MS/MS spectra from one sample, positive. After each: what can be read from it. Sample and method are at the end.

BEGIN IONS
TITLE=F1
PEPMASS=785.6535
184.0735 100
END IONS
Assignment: Likely the lipid SM 40:2;O2 (C45H89N2O6P, [M+H]+).
Assigned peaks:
  184.0735: C5H15NO4P+

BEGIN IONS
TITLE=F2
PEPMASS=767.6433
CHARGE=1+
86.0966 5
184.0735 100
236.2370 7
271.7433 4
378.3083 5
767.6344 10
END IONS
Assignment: C45H88N2O5P+; most likely C45H89N2O6P as [M+H-H2O]+. No structure assigned.
Assigned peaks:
  86.0966: C5H12N+
  184.0735: C5H15NO4P+
  236.2370: C16H30N+
  767.6344: precursor

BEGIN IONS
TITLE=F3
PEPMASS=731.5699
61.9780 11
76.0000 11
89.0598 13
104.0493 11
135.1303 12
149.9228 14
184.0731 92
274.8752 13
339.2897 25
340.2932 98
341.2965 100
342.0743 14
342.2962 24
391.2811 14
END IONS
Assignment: Ion formula probably C40H80N2O7P+. This ion alone may not settle the call.
Assigned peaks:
  104.0493: C7H6N+
  184.0731: C5H15NO4P+
  339.2897: C21H39O3+

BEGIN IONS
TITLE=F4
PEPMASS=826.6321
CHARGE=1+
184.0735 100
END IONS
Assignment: Ion formula probably C47H89NO8P+.
Assigned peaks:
  184.0735: C5H15NO4P+

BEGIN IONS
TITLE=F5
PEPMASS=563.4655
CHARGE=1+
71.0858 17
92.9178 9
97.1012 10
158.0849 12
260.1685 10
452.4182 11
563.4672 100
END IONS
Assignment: Ion formula C33H64NaO5+; adduct and structure open. This ion alone may not settle the call.

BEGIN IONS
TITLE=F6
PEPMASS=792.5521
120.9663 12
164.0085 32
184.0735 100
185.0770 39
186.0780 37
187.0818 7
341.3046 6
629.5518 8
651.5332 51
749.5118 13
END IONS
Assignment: Ion formula probably C43H80NNaO8P+. A better scan would help confirm this.
Assigned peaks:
  164.0085: C2H8NNaO4P+
  341.3046: C21H41O3+
  629.5518: C41H73O4+
  749.5118: C41H75NaO8P+ loss of C2H5N

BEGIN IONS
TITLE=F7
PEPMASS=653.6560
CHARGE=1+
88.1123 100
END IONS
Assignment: Ranked ion formulas (unconfirmed): C41H85N2O3+, score 0.20. By mass alone: 88.1123 C5H14N+.

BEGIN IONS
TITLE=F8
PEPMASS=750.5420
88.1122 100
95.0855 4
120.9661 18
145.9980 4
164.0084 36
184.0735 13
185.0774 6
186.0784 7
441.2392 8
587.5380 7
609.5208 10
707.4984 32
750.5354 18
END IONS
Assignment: Ion formula probably C41H78NNaO7P+. Likely class: Glycerophospholipids.
Assigned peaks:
  88.1122: C5H14N+
  95.0855: C7H11+
  145.9980: C2H6NNaO3P+
  164.0084: C2H8NNaO4P+
  587.5380: C37H72NaO3+
  609.5208: C39H70NaO3+
  707.4984: C39H73NaO7P+ loss of C2H5N
  750.5354: precursor

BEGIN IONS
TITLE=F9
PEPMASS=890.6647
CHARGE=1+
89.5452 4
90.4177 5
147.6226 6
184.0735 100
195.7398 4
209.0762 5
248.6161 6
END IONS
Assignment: C52H93NO8P+; most likely C52H92NO8P as [M+H]+. No structure assigned. Likely class: Glycerophospholipids.
Assigned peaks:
  184.0735: C5H15NO4P+

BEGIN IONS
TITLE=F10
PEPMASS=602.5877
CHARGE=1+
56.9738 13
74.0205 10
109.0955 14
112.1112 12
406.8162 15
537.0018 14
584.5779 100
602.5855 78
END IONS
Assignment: Ion formula probably C40H76NO2+.
Assigned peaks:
  584.5779: C40H74NO+ loss of H2O
  602.5855: precursor

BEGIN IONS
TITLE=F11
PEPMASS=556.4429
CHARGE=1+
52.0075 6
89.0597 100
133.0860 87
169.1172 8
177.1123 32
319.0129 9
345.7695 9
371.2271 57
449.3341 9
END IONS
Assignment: [M+NH4]+ of C28H58O9; probably Octaethylene glycol monododecyl ether, CCCCCCCCCCCCOCCOCCOCCOCCOCCOCCOCCOCCO or a near isomer. Likely class: Organooxygen compounds.
Assigned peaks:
  89.0597: C4H9O2+
  133.0860: C6H13O3+
  177.1123: C8H17O4+
  371.2271: C16H35O9+
Chance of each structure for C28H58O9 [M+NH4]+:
  Octaethylene glycol monododecyl ether, CCCCCCCCCCCCOCCOCCOCCOCCOCCOCCOCCOCCO: 0.74
  none of these: 0.26

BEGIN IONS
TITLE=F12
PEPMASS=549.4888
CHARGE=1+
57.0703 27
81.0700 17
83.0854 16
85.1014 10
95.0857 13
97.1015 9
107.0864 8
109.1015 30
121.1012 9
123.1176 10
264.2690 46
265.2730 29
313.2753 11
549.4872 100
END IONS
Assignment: Ion formula probably C35H65O4+. The call may need more than this one scan.
Assigned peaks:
  57.0703: C4H9+
  81.0700: C6H9+
  83.0854: C6H11+
  85.1014: C6H13+
  95.0857: C7H11+
  97.1015: C7H13+
  107.0864: C8H11+
  109.1015: C8H13+
  121.1012: C9H13+
  123.1176: C9H15+
  313.2753: C19H37O3+
  549.4872: precursor

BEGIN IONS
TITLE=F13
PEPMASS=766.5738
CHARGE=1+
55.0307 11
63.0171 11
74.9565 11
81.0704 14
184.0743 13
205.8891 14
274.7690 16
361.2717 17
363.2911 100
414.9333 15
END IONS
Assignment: Ion formula probably C44H81NO7P+. Likely class: Glycerophospholipids.
Assigned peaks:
  81.0704: C6H9+
  184.0743: C5H15NO4P+
  363.2911: C23H39O3+

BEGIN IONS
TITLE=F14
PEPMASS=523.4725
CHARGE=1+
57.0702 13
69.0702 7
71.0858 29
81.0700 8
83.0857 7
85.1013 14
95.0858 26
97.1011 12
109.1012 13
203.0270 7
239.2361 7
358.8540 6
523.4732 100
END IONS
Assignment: Ion formula probably C33H63O4+.
Assigned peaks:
  57.0702: C4H9+
  69.0702: C5H9+
  71.0858: C5H11+
  81.0700: C6H9+
  83.0857: C6H11+
  85.1013: C6H13+
  95.0858: C7H11+
  97.1011: C7H13+
  109.1012: C8H13+
  523.4732: precursor

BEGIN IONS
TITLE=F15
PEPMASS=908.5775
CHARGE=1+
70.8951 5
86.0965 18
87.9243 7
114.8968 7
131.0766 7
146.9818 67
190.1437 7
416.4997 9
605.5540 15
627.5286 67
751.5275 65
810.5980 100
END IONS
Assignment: Precursor loses H3PO4 to 810.5980. By mass alone: 86.0965 C5H12N+. Possible markers: 86.0965 (leucine or isoleucine immonium).

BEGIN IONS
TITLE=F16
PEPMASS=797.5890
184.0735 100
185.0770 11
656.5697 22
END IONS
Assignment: Ion formula C45H83NO8P+; adduct and structure open. Likely class: Glycerophospholipids. The selected precursor is its M+1 isotope peak.

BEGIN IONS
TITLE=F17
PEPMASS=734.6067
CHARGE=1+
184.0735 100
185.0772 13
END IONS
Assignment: C41H85NO7P+; most likely C41H84NO7P as [M+H]+. No structure assigned. Likely class: Glycerophospholipids.
Assigned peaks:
  184.0735: C5H15NO4P+

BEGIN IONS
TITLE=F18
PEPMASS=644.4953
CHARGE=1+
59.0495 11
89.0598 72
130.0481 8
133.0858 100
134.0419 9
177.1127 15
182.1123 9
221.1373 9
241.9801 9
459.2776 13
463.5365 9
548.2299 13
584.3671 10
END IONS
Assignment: [M+NH4]+ of C32H66O11; a weak lead is CCCCCCCCCCCCOCCOCCOCCOCCOCCOCCOCCOCCOCCOCCO or something close to it. Likely class: Organooxygen compounds. A better scan would help confirm this.
Assigned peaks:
  59.0495: C3H7O+
  89.0598: C4H9O2+
  133.0858: C6H13O3+
  177.1127: C8H17O4+
Chance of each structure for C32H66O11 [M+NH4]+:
  CCCCCCCCCCCCOCCOCCOCCOCCOCCOCCOCCOCCOCCOCCO: 0.59
  none of these: 0.41

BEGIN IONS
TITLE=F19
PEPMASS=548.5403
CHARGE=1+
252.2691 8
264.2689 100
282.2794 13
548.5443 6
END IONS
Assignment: Likely the lipid Cer 36:1;O2 (C36H71NO3, [M+H-H2O]+).
Assigned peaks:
  252.2691: C17H34N+
  264.2689: C18H34N+
  282.2794: C18H36NO+
  548.5443: precursor

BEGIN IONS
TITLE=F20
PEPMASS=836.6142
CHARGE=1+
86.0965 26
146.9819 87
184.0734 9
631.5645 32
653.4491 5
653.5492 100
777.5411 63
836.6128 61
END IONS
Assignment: Likely the lipid PC 38:2 (C46H88NO8P, [M+Na]+). This ion alone may not settle the call.
Assigned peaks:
  86.0965: C5H12N+
  146.9819: C2H5NaO4P+
  777.5411: C43H79NaO8P+ loss of C3H9N
  836.6128: precursor

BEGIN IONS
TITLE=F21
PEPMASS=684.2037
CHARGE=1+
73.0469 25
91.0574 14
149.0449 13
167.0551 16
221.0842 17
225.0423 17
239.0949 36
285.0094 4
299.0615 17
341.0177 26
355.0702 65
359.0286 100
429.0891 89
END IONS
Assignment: Likely siloxane background ion.

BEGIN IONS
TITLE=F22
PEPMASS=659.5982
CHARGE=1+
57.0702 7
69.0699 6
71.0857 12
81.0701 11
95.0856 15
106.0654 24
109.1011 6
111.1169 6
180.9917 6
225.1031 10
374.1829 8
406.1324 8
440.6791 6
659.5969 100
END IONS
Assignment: Ion formula probably C43H79O4+.

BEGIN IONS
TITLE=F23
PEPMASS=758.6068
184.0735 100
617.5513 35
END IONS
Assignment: Ion formula probably C43H85NO7P+. Likely class: Glycerophospholipids.
Assigned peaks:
  184.0735: C5H15NO4P+
  617.5513: C40H73O4+

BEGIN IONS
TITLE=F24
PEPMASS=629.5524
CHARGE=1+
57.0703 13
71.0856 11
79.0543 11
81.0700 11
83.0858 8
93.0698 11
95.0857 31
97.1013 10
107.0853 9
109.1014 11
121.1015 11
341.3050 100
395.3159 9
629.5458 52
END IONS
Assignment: Ranked ion formulas (unconfirmed): C41H73O4+, score 0.70. If right, neutral C41H72O4, [M+H]+. Assuming C41H73O4+: peaks explained: 395.3159 C24H43O4+, 341.3050 C21H41O3+, 121.1015 C9H13+, 109.1014 C8H13+, 107.0853 C8H11+, 97.1013 C7H13+, 95.0857 C7H11+, 93.0698 C7H9+, 83.0858 C6H11+, 81.0700 C6H9+, 79.0543 C6H7+, 71.0856 C5H11+, 57.0703 C4H9+.

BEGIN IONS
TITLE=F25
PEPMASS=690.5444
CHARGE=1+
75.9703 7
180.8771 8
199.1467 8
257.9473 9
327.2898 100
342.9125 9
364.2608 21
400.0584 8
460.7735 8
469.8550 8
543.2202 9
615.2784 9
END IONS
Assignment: Ion formula probably C38H77NO7P+. Likely class: Glycerophospholipids.
Assigned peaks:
  327.2898: C20H39O3+
  364.2608: C18H39NO4P+

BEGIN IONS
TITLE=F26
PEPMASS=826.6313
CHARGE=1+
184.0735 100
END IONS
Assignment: Ion formula probably C47H89NO8P+. Likely class: Glycerophospholipids.
Assigned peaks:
  184.0735: C5H15NO4P+

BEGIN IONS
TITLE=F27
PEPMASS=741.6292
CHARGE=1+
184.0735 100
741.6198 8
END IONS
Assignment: A weak lead: SM 38:1;O2, C43H87N2O6P, [M+H-H2O]+.
Assigned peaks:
  184.0735: C5H15NO4P+
  741.6198: precursor

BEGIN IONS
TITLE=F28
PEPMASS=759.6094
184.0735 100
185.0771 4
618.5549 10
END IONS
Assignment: Ion formula probably C43H85NO7P+.

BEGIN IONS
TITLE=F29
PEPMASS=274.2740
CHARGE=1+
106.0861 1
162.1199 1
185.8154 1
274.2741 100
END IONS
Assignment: Ion formula C16H36NO2+; adduct and structure open.

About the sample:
Source: Homo sapiens
Instrument: Thermo Q Exactive Orbitrap
Method: positive polarity, reversed-phase C18
Material: LNCaP AI cells
Strain: LNCaP AI
Extract: butanol-methanol (1:1)
Sample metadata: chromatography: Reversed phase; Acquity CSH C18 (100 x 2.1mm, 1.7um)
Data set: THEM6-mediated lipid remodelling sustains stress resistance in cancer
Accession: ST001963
